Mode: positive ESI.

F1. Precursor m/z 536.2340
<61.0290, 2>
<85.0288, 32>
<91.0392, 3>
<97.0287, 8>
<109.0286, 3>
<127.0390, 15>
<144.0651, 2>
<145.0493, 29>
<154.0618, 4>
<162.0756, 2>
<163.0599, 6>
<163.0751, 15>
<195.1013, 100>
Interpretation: [M+NH4]+ of C23H34O13; a weak lead is C=CCc1cc(OC)c(OC2OC(COC3OC(CO)C(O)C(O)C3O)C(O)C(O)C2O)c(OC)c1 or something close to it. It comes off at 4.6 min.
Chance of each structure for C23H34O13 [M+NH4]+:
- C=CCc1cc(OC)c(OC2OC(COC3OC(CO)C(O)C(O)C3O)C(O)C(O)C2O)c(OC)c1: 0.23
- none of these: 0.77
Assigned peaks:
- m/z 85.0288 C4H5O2+
- m/z 97.0287 C5H5O2+
- m/z 127.0390 C6H7O3+
- m/z 145.0493 C6H9O4+
- m/z 163.0599 C6H11O5+
- m/z 163.0751 C10H11O2+
- m/z 195.1013 C11H15O3+

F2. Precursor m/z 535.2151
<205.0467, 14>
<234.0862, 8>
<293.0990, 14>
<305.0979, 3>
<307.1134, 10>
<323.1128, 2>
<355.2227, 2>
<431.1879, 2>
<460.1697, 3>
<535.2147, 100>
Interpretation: Likely COc1cc(C(O)C(CO)Oc2c(OC)cc(CCCO)cc2OC)cc(OC)c1OC(CO)CO (C25H36O11, [M+Na]+). It comes off at 4.7 min.
Chance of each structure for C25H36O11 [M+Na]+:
- COc1cc(C(O)C(CO)Oc2c(OC)cc(CCCO)cc2OC)cc(OC)c1OC(CO)CO: 0.71
- none of these: 0.29
Assigned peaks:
- m/z 205.0467 C9H10NaO4+
- m/z 234.0862 C11H15NaO4+•
- m/z 293.0990 C13H18NaO6+
- m/z 323.1128 C16H19O7+
- m/z 431.1879 C18H32NaO10+
- m/z 460.1697 C22H29NaO9+•
- m/z 535.2147 C25H36NaO11+ precursor

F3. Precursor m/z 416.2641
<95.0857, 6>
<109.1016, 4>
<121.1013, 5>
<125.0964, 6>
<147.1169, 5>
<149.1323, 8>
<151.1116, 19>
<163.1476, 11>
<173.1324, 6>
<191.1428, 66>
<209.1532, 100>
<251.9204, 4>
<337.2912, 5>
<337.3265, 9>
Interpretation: Ion C21H38NO7+, likely [M+NH4]+ of C21H34O7; structure open. It comes off at 4.7 min.
Assigned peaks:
- m/z 95.0857 C7H11+
- m/z 109.1016 C8H13+
- m/z 121.1013 C9H13+
- m/z 125.0964 C8H13O+
- m/z 147.1169 C11H15+
- m/z 149.1323 C11H17+
- m/z 151.1116 C10H15O+
- m/z 163.1476 C12H19+
- m/z 173.1324 C13H17+
- m/z 191.1428 C13H19O+
- m/z 209.1532 C13H21O2+

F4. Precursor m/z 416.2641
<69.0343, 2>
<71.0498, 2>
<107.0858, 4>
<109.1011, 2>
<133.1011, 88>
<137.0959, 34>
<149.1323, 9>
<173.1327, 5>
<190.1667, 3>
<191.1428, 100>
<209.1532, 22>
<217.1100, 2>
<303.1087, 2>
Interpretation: Ion C21H38NO7+, likely [M+NH4]+ of C21H34O7; structure open. It comes off at 4.8 min.
Assigned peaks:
- m/z 133.1011 C10H13+
- m/z 137.0959 C9H13O+
- m/z 149.1323 C11H17+
- m/z 173.1327 C13H17+
- m/z 191.1428 C13H19O+
- m/z 209.1532 C13H21O2+

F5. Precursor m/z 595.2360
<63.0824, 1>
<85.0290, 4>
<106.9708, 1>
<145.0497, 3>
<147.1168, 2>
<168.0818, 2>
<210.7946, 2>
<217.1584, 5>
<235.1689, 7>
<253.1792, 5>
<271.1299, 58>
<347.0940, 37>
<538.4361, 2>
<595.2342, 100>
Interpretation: Ion formula probably C27H40NaO13+. It comes off at 4.8 min.
Assigned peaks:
- m/z 85.0290 C4H5O2+
- m/z 145.0497 C6H9O4+
- m/z 217.1584 C15H21O+
- m/z 235.1689 C15H23O2+
- m/z 253.1792 C15H25O3+
- m/z 271.1299 C15H20NaO3+
- m/z 347.0940 C12H20NaO10+
- m/z 595.2342 C27H40NaO13+ precursor

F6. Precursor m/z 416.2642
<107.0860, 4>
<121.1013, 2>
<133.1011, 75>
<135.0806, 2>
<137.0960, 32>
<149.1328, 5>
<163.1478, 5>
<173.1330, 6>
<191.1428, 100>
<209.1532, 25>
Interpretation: Ion C21H38NO7+, likely [M+NH4]+ of C21H34O7; structure open. It comes off at 4.8 min.
Assigned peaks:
- m/z 133.1011 C10H13+
- m/z 137.0960 C9H13O+
- m/z 149.1328 C11H17+
- m/z 163.1478 C12H19+
- m/z 173.1330 C13H17+
- m/z 191.1428 C13H19O+
- m/z 209.1532 C13H21O2+

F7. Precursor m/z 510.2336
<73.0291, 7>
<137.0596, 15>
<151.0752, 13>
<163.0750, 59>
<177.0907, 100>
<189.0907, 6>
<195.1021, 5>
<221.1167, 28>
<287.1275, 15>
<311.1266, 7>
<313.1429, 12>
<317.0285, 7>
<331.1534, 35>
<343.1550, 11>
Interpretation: [M+NH4]+ of C25H32O10; a weak lead is COc1cc(C2Oc3c(OC)cc(CCCO)cc3C2COC2OCC(O)C(O)C2O)ccc1O or something close to it. Likely class: 2-arylbenzofuran flavonoids. It comes off at 4.9 min.
Chance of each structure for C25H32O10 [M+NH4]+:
- COc1cc(C2Oc3c(OC)cc(CCCO)cc3C2COC2OCC(O)C(O)C2O)ccc1O: 0.37
- COc1cc(C2Oc3c(OC)cc(CCCO)cc3C2COC2OC(CO)C(O)C2O)ccc1O: 0.03
- COc1cc(C2Oc3c(OC)cc(CCCOC4OCC(O)C(O)C4O)cc3C2CO)ccc1O (in silico): 0.03
- none of these: 0.57
Assigned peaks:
- m/z 73.0291 C3H5O2+
- m/z 137.0596 C8H9O2+
- m/z 151.0752 C9H11O2+
- m/z 163.0750 C10H11O2+
- m/z 177.0907 C11H13O2+
- m/z 189.0907 C12H13O2+
- m/z 195.1021 C11H15O3+
- m/z 221.1167 C13H17O3+
- m/z 287.1275 C17H19O4+
- m/z 313.1429 C19H21O4+
- m/z 331.1534 C19H23O5+
- m/z 343.1550 C20H23O5+

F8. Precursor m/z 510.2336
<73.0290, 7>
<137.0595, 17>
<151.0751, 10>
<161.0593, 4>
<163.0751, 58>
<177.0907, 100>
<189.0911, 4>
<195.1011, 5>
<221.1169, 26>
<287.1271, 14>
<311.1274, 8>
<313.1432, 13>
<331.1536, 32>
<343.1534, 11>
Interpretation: [M+NH4]+ of C25H32O10; a weak lead is COc1cc(C2Oc3c(OC)cc(CCCO)cc3C2COC2OCC(O)C(O)C2O)ccc1O or something close to it. Likely class: 2-arylbenzofuran flavonoids. It comes off at 4.9 min.
Chance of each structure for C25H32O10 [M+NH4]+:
- COc1cc(C2Oc3c(OC)cc(CCCO)cc3C2COC2OCC(O)C(O)C2O)ccc1O: 0.37
- COc1cc(C2Oc3c(OC)cc(CCCO)cc3C2COC2OC(CO)C(O)C2O)ccc1O: 0.03
- COc1cc(C2Oc3c(OC)cc(CCCOC4OCC(O)C(O)C4O)cc3C2CO)ccc1O (in silico): 0.03
- none of these: 0.57
Assigned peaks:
- m/z 73.0290 C3H5O2+
- m/z 137.0595 C8H9O2+
- m/z 151.0751 C9H11O2+
- m/z 163.0751 C10H11O2+
- m/z 177.0907 C11H13O2+
- m/z 195.1011 C11H15O3+
- m/z 221.1169 C13H17O3+
- m/z 287.1271 C17H19O4+
- m/z 313.1432 C19H21O4+
- m/z 331.1536 C19H23O5+
- m/z 343.1534 C20H23O5+

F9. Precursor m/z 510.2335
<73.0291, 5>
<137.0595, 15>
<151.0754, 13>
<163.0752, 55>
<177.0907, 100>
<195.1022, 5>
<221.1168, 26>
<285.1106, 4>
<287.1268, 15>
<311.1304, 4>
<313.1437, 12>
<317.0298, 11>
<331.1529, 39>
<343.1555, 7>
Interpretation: [M+NH4]+ of C25H32O10; a weak lead is COc1cc(C2Oc3c(OC)cc(CCCO)cc3C2COC2OCC(O)C(O)C2O)ccc1O or something close to it. Likely class: 2-arylbenzofuran flavonoids. It comes off at 4.9 min.
Chance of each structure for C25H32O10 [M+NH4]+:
- COc1cc(C2Oc3c(OC)cc(CCCO)cc3C2COC2OCC(O)C(O)C2O)ccc1O: 0.37
- COc1cc(C2Oc3c(OC)cc(CCCO)cc3C2COC2OC(CO)C(O)C2O)ccc1O: 0.03
- COc1cc(C2Oc3c(OC)cc(CCCOC4OCC(O)C(O)C4O)cc3C2CO)ccc1O (in silico): 0.03
- none of these: 0.57
Assigned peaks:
- m/z 73.0291 C3H5O2+
- m/z 137.0595 C8H9O2+
- m/z 151.0754 C9H11O2+
- m/z 163.0752 C10H11O2+
- m/z 177.0907 C11H13O2+
- m/z 195.1022 C11H15O3+
- m/z 221.1168 C13H17O3+
- m/z 287.1268 C17H19O4+
- m/z 313.1437 C19H21O4+
- m/z 331.1529 C19H23O5+
- m/z 343.1555 C20H23O5+

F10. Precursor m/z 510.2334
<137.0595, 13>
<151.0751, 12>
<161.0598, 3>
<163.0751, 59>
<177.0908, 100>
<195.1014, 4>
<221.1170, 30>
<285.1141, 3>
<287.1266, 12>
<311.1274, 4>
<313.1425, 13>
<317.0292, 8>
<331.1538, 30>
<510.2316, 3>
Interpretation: [M+NH4]+ of C25H32O10; a weak lead is COc1cc(C2Oc3c(OC)cc(CCCO)cc3C2COC2OCC(O)C(O)C2O)ccc1O or something close to it. Likely class: 2-arylbenzofuran flavonoids. It comes off at 5.0 min.
Chance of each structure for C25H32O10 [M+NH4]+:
- COc1cc(C2Oc3c(OC)cc(CCCO)cc3C2COC2OCC(O)C(O)C2O)ccc1O: 0.37
- COc1cc(C2Oc3c(OC)cc(CCCO)cc3C2COC2OC(CO)C(O)C2O)ccc1O: 0.03
- COc1cc(C2Oc3c(OC)cc(CCCOC4OCC(O)C(O)C4O)cc3C2CO)ccc1O (in silico): 0.03
- none of these: 0.57
Assigned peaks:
- m/z 137.0595 C8H9O2+
- m/z 151.0751 C9H11O2+
- m/z 163.0751 C10H11O2+
- m/z 177.0908 C11H13O2+
- m/z 195.1014 C11H15O3+
- m/z 221.1170 C13H17O3+
- m/z 287.1266 C17H19O4+
- m/z 313.1425 C19H21O4+
- m/z 331.1538 C19H23O5+
- m/z 510.2316 C25H36NO10+ precursor

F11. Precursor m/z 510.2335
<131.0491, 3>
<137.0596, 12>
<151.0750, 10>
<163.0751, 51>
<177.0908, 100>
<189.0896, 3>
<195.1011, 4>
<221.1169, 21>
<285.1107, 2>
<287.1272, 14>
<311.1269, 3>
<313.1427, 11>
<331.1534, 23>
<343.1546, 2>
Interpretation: [M+NH4]+ of C25H32O10; a weak lead is COc1cc(C2Oc3c(OC)cc(CCCO)cc3C2COC2OCC(O)C(O)C2O)ccc1O or something close to it. Likely class: 2-arylbenzofuran flavonoids. It comes off at 5.0 min.
Chance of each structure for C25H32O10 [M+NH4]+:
- COc1cc(C2Oc3c(OC)cc(CCCO)cc3C2COC2OCC(O)C(O)C2O)ccc1O: 0.37
- COc1cc(C2Oc3c(OC)cc(CCCO)cc3C2COC2OC(CO)C(O)C2O)ccc1O: 0.03
- COc1cc(C2Oc3c(OC)cc(CCCOC4OCC(O)C(O)C4O)cc3C2CO)ccc1O (in silico): 0.03
- none of these: 0.57
Assigned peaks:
- m/z 137.0596 C8H9O2+
- m/z 151.0750 C9H11O2+
- m/z 163.0751 C10H11O2+
- m/z 177.0908 C11H13O2+
- m/z 221.1169 C13H17O3+
- m/z 287.1272 C17H19O4+
- m/z 313.1427 C19H21O4+
- m/z 331.1534 C19H23O5+

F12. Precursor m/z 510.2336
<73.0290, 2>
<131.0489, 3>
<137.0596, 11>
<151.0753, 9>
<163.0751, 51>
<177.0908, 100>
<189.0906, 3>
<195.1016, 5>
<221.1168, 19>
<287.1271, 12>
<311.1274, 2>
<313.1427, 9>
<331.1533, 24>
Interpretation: [M+NH4]+ of C25H32O10; a weak lead is COc1cc(C2Oc3c(OC)cc(CCCO)cc3C2COC2OCC(O)C(O)C2O)ccc1O or something close to it. Likely class: 2-arylbenzofuran flavonoids. It comes off at 5.0 min.
Chance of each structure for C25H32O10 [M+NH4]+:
- COc1cc(C2Oc3c(OC)cc(CCCO)cc3C2COC2OCC(O)C(O)C2O)ccc1O: 0.37
- COc1cc(C2Oc3c(OC)cc(CCCO)cc3C2COC2OC(CO)C(O)C2O)ccc1O: 0.03
- COc1cc(C2Oc3c(OC)cc(CCCOC4OCC(O)C(O)C4O)cc3C2CO)ccc1O (in silico): 0.03
- none of these: 0.57
Assigned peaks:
- m/z 137.0596 C8H9O2+
- m/z 151.0753 C9H11O2+
- m/z 163.0751 C10H11O2+
- m/z 177.0908 C11H13O2+
- m/z 195.1016 C11H15O3+
- m/z 221.1168 C13H17O3+
- m/z 287.1271 C17H19O4+
- m/z 313.1427 C19H21O4+
- m/z 331.1533 C19H23O5+

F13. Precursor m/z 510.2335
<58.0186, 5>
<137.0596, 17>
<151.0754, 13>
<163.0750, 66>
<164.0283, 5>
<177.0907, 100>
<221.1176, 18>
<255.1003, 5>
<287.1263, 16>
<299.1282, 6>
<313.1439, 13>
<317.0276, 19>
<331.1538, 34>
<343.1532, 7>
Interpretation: [M+NH4]+ of C25H32O10; a weak lead is COc1cc(C2Oc3c(OC)cc(CCCO)cc3C2COC2OCC(O)C(O)C2O)ccc1O or something close to it. It comes off at 5.0 min.
Chance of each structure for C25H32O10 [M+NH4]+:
- COc1cc(C2Oc3c(OC)cc(CCCO)cc3C2COC2OCC(O)C(O)C2O)ccc1O: 0.37
- COc1cc(C2Oc3c(OC)cc(CCCO)cc3C2COC2OC(CO)C(O)C2O)ccc1O: 0.03
- COc1cc(C2Oc3c(OC)cc(CCCOC4OCC(O)C(O)C4O)cc3C2CO)ccc1O (in silico): 0.03
- none of these: 0.57
Assigned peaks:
- m/z 137.0596 C8H9O2+
- m/z 151.0754 C9H11O2+
- m/z 163.0750 C10H11O2+
- m/z 177.0907 C11H13O2+
- m/z 221.1176 C13H17O3+
- m/z 299.1282 C18H19O4+
- m/z 313.1439 C19H21O4+
- m/z 331.1538 C19H23O5+
- m/z 343.1532 C20H23O5+

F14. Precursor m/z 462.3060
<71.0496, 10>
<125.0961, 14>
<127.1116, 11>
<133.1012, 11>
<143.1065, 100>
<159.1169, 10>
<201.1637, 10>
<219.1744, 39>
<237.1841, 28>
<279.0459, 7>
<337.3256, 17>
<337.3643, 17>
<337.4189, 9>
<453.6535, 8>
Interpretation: Ion C23H44NO8+, likely [M+NH4]+ of C23H40O8; structure open. This scan alone may not settle the call. It comes off at 5.0 min.
Assigned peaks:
- m/z 71.0496 C4H7O+
- m/z 125.0961 C8H13O+
- m/z 127.1116 C8H15O+
- m/z 133.1012 C10H13+
- m/z 143.1065 C8H15O2+
- m/z 159.1169 C12H15+
- m/z 201.1637 C15H21+
- m/z 219.1744 C15H23O+
- m/z 237.1841 C15H25O2+

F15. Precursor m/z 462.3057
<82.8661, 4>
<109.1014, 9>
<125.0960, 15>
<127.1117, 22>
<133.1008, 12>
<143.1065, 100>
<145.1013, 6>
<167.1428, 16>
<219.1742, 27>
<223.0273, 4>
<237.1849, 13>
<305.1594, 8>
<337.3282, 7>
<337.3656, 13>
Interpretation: Ion C23H44NO8+, likely [M+NH4]+ of C23H40O8; structure open. This scan alone may not settle the call. It comes off at 5.1 min.
Assigned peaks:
- m/z 109.1014 C8H13+
- m/z 125.0960 C8H13O+
- m/z 127.1117 C8H15O+
- m/z 133.1008 C10H13+
- m/z 143.1065 C8H15O2+
- m/z 145.1013 C11H13+
- m/z 167.1428 C11H19O+
- m/z 219.1742 C15H23O+
- m/z 237.1849 C15H25O2+
- m/z 305.1594 C14H25O7+

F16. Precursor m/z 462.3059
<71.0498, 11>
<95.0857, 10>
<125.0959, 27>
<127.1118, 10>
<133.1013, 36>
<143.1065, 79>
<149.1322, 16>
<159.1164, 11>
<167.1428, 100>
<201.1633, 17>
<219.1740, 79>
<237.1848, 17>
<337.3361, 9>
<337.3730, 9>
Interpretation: Ion C23H44NO8+, likely [M+NH4]+ of C23H40O8; structure open. It comes off at 5.1 min.
Assigned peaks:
- m/z 71.0498 C4H7O+
- m/z 95.0857 C7H11+
- m/z 125.0959 C8H13O+
- m/z 127.1118 C8H15O+
- m/z 133.1013 C10H13+
- m/z 143.1065 C8H15O2+
- m/z 149.1322 C11H17+
- m/z 159.1164 C12H15+
- m/z 167.1428 C11H19O+
- m/z 201.1633 C15H21+
- m/z 219.1740 C15H23O+
- m/z 237.1848 C15H25O2+

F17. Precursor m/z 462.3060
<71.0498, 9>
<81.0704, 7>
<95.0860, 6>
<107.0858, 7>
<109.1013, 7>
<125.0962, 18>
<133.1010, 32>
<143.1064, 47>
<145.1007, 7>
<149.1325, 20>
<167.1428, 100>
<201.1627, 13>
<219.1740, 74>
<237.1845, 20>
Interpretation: Ion C23H44NO8+, likely [M+NH4]+ of C23H40O8; structure open. It comes off at 5.1 min.
Assigned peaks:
- m/z 71.0498 C4H7O+
- m/z 81.0704 C6H9+
- m/z 95.0860 C7H11+
- m/z 107.0858 C8H11+
- m/z 109.1013 C8H13+
- m/z 125.0962 C8H13O+
- m/z 133.1010 C10H13+
- m/z 143.1064 C8H15O2+
- m/z 145.1007 C11H13+
- m/z 149.1325 C11H17+
- m/z 167.1428 C11H19O+
- m/z 219.1740 C15H23O+
- m/z 237.1845 C15H25O2+

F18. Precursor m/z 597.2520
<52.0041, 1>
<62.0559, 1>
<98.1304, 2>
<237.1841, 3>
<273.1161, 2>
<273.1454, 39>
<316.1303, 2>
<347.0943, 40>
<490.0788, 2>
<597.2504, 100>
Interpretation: Ion formula probably C27H42NaO13+. It comes off at 5.1 min.
Assigned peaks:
- m/z 237.1841 C15H25O2+
- m/z 273.1454 C15H22NaO3+
- m/z 347.0943 C12H20NaO10+
- m/z 597.2504 C27H42NaO13+ precursor

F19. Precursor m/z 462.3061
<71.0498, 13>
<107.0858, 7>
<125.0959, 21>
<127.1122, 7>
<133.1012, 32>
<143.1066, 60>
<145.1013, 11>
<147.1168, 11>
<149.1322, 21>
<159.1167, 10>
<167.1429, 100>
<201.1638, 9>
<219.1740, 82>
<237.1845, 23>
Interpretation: Ion C23H44NO8+, likely [M+NH4]+ of C23H40O8; structure open. It comes off at 5.1 min.
Assigned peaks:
- m/z 71.0498 C4H7O+
- m/z 107.0858 C8H11+
- m/z 125.0959 C8H13O+
- m/z 127.1122 C8H15O+
- m/z 133.1012 C10H13+
- m/z 143.1066 C8H15O2+
- m/z 145.1013 C11H13+
- m/z 147.1168 C11H15+
- m/z 149.1322 C11H17+
- m/z 159.1167 C12H15+
- m/z 167.1429 C11H19O+
- m/z 201.1638 C15H21+
- m/z 219.1740 C15H23O+
- m/z 237.1845 C15H25O2+

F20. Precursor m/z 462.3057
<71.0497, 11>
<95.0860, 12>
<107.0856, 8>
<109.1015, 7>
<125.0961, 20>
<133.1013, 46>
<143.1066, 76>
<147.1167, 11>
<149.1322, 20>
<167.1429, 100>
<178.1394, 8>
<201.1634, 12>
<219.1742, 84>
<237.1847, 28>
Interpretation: Ion C23H44NO8+, likely [M+NH4]+ of C23H40O8; structure open. It comes off at 5.2 min.
Assigned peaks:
- m/z 71.0497 C4H7O+
- m/z 95.0860 C7H11+
- m/z 107.0856 C8H11+
- m/z 109.1015 C8H13+
- m/z 125.0961 C8H13O+
- m/z 133.1013 C10H13+
- m/z 143.1066 C8H15O2+
- m/z 147.1167 C11H15+
- m/z 149.1322 C11H17+
- m/z 167.1429 C11H19O+
- m/z 201.1634 C15H21+
- m/z 219.1742 C15H23O+
- m/z 237.1847 C15H25O2+

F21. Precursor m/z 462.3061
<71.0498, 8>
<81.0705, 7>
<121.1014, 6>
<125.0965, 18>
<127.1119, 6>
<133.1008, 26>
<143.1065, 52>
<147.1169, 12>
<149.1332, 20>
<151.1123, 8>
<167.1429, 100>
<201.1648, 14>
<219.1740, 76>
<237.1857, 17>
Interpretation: Ion C23H44NO8+, likely [M+NH4]+ of C23H40O8; structure open. It comes off at 5.2 min.
Assigned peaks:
- m/z 71.0498 C4H7O+
- m/z 81.0705 C6H9+
- m/z 121.1014 C9H13+
- m/z 125.0965 C8H13O+
- m/z 127.1119 C8H15O+
- m/z 133.1008 C10H13+
- m/z 143.1065 C8H15O2+
- m/z 147.1169 C11H15+
- m/z 149.1332 C11H17+
- m/z 151.1123 C10H15O+
- m/z 167.1429 C11H19O+
- m/z 201.1648 C15H21+
- m/z 219.1740 C15H23O+
- m/z 237.1857 C15H25O2+

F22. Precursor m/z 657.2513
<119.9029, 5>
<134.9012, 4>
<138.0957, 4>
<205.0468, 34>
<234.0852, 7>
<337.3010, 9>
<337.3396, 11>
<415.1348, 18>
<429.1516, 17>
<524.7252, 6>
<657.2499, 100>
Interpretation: Ion formula probably C32H42NaO13+. This scan alone may not settle the call. It comes off at 5.3 min.
Assigned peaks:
- m/z 205.0468 C9H10NaO4+
- m/z 415.1348 C20H24NaO8+
- m/z 429.1516 C21H26NaO8+
- m/z 657.2499 C32H42NaO13+ precursor

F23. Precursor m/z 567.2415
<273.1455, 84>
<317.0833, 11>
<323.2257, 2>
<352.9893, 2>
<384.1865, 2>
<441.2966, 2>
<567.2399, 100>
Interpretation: Ion formula probably C26H40NaO12+. It comes off at 5.4 min.
Assigned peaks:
- m/z 273.1455 C15H22NaO3+
- m/z 317.0833 C11H18NaO9+
- m/z 567.2399 C26H40NaO12+ precursor

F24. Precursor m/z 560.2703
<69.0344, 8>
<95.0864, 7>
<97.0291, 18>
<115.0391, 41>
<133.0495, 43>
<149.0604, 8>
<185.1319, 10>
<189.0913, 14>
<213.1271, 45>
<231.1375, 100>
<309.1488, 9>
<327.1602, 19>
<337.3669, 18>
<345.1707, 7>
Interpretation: Ion C26H42NO12+, likely [M+NH4]+ of C26H38O12; structure open. It comes off at 5.4 min.
Chance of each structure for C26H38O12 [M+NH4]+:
- Sarcaglaboside E, CC1=CCCC(COC2OC(COC3OCC(O)(CO)C3O)C(O)C(O)C2O)=CCC2=C(C)C(=O)OC2C1: 0.17
- none of these: 0.83
Assigned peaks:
- m/z 69.0344 C4H5O+
- m/z 95.0864 C7H11+
- m/z 97.0291 C5H5O2+
- m/z 115.0391 C5H7O3+
- m/z 133.0495 C5H9O4+
- m/z 149.0604 C9H9O2+
- m/z 185.1319 C14H17+
- m/z 189.0913 C12H13O2+
- m/z 213.1271 C15H17O+
- m/z 231.1375 C15H19O2+

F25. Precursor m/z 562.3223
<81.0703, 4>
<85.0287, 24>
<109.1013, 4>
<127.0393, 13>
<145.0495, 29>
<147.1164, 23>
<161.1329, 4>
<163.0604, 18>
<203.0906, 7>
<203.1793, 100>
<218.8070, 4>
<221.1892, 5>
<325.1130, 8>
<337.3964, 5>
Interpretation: Ion C27H48NO11+, likely [M+NH4]+ of C27H44O11; structure open. This scan alone may not settle the call. It comes off at 6.1 min.
Assigned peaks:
- m/z 85.0287 C4H5O2+
- m/z 127.0393 C6H7O3+
- m/z 145.0495 C6H9O4+
- m/z 147.1164 C11H15+
- m/z 161.1329 C12H17+
- m/z 163.0604 C6H11O5+
- m/z 203.0906 C9H15O5+
- m/z 203.1793 C15H23+
- m/z 221.1892 C15H25O+
- m/z 325.1130 C12H21O10+

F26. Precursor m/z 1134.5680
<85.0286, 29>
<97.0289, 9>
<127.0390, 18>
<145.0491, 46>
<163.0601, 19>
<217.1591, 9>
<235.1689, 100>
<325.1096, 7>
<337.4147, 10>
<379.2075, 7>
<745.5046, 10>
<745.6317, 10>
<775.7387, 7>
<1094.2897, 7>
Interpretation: Ion C54H88NO24+, likely [M+NH4]+ of C54H84O24; structure open. Likely class: Prenol lipids. This scan alone may not settle the call. It comes off at 6.3 min.
Assigned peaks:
- m/z 85.0286 C4H5O2+
- m/z 97.0289 C5H5O2+
- m/z 127.0390 C6H7O3+
- m/z 145.0491 C6H9O4+
- m/z 163.0601 C6H11O5+
- m/z 217.1591 C15H21O+
- m/z 235.1689 C15H23O2+
- m/z 379.2075 C28H27O+

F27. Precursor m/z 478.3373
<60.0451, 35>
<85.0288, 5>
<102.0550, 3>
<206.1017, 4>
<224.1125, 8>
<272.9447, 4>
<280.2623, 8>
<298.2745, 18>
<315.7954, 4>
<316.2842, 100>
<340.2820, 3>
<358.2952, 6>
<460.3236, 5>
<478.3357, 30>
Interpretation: A weak lead: HexCer 18:0;O2, C24H47NO8, [M+H]+. It comes off at 6.5 min.
Assigned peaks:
- m/z 60.0451 C2H6NO+
- m/z 85.0288 C4H5O2+
- m/z 206.1017 C8H16NO5+
- m/z 224.1125 C8H18NO6+
- m/z 280.2623 C18H34NO+
- m/z 298.2745 C18H36NO2+
- m/z 316.2842 C18H38NO3+
- m/z 358.2952 C20H40NO4+
- m/z 478.3357 C24H48NO8+ precursor

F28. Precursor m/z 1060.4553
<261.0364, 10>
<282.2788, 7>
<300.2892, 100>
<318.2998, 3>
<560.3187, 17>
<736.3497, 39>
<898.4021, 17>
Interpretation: Mass differences fit C6H10O5 to 898.4021, C12H20O10 to 736.3497. It comes off at 6.6 min.

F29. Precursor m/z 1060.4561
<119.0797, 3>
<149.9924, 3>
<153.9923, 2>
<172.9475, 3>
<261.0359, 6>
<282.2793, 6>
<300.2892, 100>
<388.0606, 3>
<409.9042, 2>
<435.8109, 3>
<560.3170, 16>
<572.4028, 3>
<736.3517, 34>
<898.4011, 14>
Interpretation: Mass differences fit C6H10O5 to 898.4011, C12H20O10 to 736.3517. It comes off at 6.6 min.

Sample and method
Organism: Medinilla magnifica
Mass spectrometer: Orbitrap Fusion
Material: stem
Setting: botanical garden, adult live plants
Title: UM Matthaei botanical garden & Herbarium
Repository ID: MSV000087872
